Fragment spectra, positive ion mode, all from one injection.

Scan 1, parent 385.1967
STRONG (> 10 %) at m/z 245.151 [C14H22NaO2+ loss of C7H8O3],385.198 [precursor].
WEAK (≤ 10 %) at m/z 86.096,246.154.
Interpretation: C21H30NaO5+; most likely C21H30O5 as [M+Na]+. No structure assigned. Retention time: 244 s.
Chance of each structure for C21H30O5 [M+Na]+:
Talarolutin A, CC1CC(=O)C2=C(O1)OC1(C)CCC3C(C)(C)C(O)CC(=O)C3(C)C1C2 (9%)
CC1CC(=O)C2=C(O1)OC1(C)CCC3(O)C(C)(C)CCC(=O)C3(C)C1C2 (6%)
none of these (85%)

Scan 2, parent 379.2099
STRONG (> 10 %) at m/z 81.070 [C6H9+],95.049 [C6H7O+],95.085 [C7H11+],119.085 [C9H11+],123.044 [C7H7O2+],145.101 [C11H13+],147.117 [C11H15+],151.073,154.049,177.088,201.091 [C13H13O2+ loss of C8H18O4],203.143 [C14H19O+ loss of C7H12O5],210.112,212.128,221.153 [C14H21O2+ loss of C7H10O4],297.184 [C20H25O2+ loss of CH6O4],307.169 [C21H23O2+ loss of H8O4],315.195 [C20H27O3+ loss of CH2O2 + H2O],325.179 [C21H25O3+ loss of 3 H2O],343.189 [C21H27O4+ loss of 2 H2O],361.200 [C21H29O5+ loss of H2O],379.211 [precursor].
Interpretation: C21H31O6+; most likely C21H30O6 as [M+H]+. No structure assigned. Retention time: 261 s.

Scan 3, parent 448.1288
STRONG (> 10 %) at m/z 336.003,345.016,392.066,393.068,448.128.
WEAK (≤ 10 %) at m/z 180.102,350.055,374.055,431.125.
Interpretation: Reads as metal adduct ion. Retention time: 247 s.

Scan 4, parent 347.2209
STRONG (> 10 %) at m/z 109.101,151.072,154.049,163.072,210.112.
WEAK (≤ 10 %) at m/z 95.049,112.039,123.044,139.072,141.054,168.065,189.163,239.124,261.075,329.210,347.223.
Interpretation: Composition C21H31O4+; not identified further. This scan alone may not settle the call. Much of the strong signal is not assigned to this ion. Retention time: 225 s.

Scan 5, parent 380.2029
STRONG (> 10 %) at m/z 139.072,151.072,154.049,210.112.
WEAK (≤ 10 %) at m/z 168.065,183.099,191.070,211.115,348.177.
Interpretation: Low-mass fragments fit 168.065 C8H10NO3+, 154.049 C7H8NO3+. Retention time: 219 s.

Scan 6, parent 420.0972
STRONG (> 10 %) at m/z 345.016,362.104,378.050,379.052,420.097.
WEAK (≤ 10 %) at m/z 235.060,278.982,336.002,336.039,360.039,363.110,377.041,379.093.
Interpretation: Reads as iron adduct ion (FeC18H24N2O6+). Retention time: 217 s.

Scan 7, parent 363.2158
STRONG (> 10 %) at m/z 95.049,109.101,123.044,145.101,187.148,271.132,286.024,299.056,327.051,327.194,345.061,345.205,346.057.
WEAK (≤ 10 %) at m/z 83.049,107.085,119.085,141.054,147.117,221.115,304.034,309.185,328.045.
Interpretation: C21H31O5+; most likely C21H30O5 as [M+H]+. No structure assigned. Retention time: 258 s.

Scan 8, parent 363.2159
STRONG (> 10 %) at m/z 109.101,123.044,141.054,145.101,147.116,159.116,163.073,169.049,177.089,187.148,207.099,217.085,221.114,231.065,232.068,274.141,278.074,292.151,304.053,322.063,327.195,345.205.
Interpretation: Composition C21H31O5+; not identified further. Retention time: 230 s.

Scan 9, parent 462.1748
STRONG (> 10 %) at m/z 184.096 [C9H14NO3+],202.180,217.085 [C13H13O3+],243.065 [C14H11O4+],261.075 [C14H13O5+].
WEAK (≤ 10 %) at m/z 125.059 [C7H9O2+],139.075 [C8H11O2+],167.070 [C9H11O3+],185.100,233.080 [C13H13O4+],235.096 [C13H15O4+],262.079.
Interpretation: C23H28NO9+; most likely C23H27NO9 as [M+H]+. No structure assigned. Retention time: 210 s.

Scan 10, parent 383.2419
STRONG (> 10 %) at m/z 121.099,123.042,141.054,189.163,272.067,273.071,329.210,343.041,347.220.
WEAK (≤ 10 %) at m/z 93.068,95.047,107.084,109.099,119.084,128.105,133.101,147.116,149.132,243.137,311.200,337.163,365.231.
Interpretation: Composition C21H35O6+; not identified further. This scan alone may not settle the call. Much of the strong signal is not assigned to this ion. Retention time: 227 s.

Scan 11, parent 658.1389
STRONG (> 10 %) at m/z 231.065 [C13H11O4+],277.070 [C14H13O6+],303.049 [C15H11O7+],321.059 [C15H13O8+].
WEAK (≤ 10 %) at m/z 322.063.
Interpretation: Ion formula probably C30H28NO16+. This ion alone may not settle the call. Retention time: 227 s.

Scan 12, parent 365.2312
STRONG (> 10 %) at m/z 81.070 [C6H9+],95.049 [C6H7O+],95.085 [C7H11+],99.080 [C6H11O+],107.085 [C8H11+],109.101 [C8H13+],119.085 [C9H11+],121.101 [C9H13+],123.044 [C7H7O2+],141.054 [C7H9O3+],149.132 [C11H17+],169.049 [C8H9O4+ loss of C13H24O],177.091 [C11H13O2+ loss of C10H20O3],189.163 [C14H21+ loss of C7H12O5],221.117 [C13H17O3+ loss of C8H16O2],231.138 [C15H19O2+ loss of C6H14O3],249.148 [C15H21O3+ loss of C6H12O2],311.200 [C21H27O2+ loss of 3 H2O],329.210 [C21H29O3+ loss of 2 H2O],333.075,347.221 [C21H31O4+ loss of H2O],365.232 [precursor].
Interpretation: C21H33O5+; most likely C21H32O5 as [M+H]+. No structure assigned. Retention time: 256 s.

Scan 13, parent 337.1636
STRONG (> 10 %) at m/z 93.070 [C7H9+],123.044 [C7H7O2+],141.054 [C7H9O3+ loss of C11H16O3],161.059 [C10H9O2+ loss of C8H16O4],161.096 [C11H13O+ loss of C7H12O5],168.101,169.049 [C8H9O4+ loss of C10H16O2],175.111 [C12H15O+ loss of C6H10O5],177.091 [C11H13O2+ loss of C7H12O4],177.127 [C12H17O+ loss of C6H8O5],179.106 [C11H15O2+ loss of C7H10O4],205.085 [C12H13O3+ loss of C6H12O3],223.094,231.065,255.137 [C17H19O2+ loss of CH6O4],277.070,283.132 [C18H19O3+ loss of 3 H2O],301.143 [C18H21O4+ loss of 2 H2O],303.049,319.153 [C18H23O5+ loss of H2O],321.060,337.163 [precursor].
Interpretation: C18H25O6+; most likely C18H24O6 as [M+H]+. No structure assigned. Retention time: 226 s.

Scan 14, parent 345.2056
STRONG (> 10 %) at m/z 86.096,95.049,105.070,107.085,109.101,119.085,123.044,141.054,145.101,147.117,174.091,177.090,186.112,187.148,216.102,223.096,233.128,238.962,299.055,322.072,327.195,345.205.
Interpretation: Precursor loses H2O to 327.195. Low-mass fragments fit 147.117 C11H15+, 145.101 C11H13+, 141.054 C7H9O3+, 123.044 C7H7O2+, 119.085 C9H11+, 109.101 C8H13+, 107.085 C8H11+, 105.070 C8H9+, 95.049 C6H7O+, 86.096 C5H12N+. Retention time: 246 s.

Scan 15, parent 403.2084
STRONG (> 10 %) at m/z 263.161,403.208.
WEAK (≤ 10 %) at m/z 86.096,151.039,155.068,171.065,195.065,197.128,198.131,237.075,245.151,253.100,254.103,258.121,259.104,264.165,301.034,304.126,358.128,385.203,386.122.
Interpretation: Low-mass fragments fit 171.065 C8H11O4+, 86.096 C5H12N+. Retention time: 234 s.

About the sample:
Species: Alternaria
Instrument: Q Exactive
Method: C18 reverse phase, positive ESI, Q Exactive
Material: fungal culture extract
Time: 3 weeks
Extract: ethyl acetate
Dataset: Chemical and Genetic Fungal Diversity
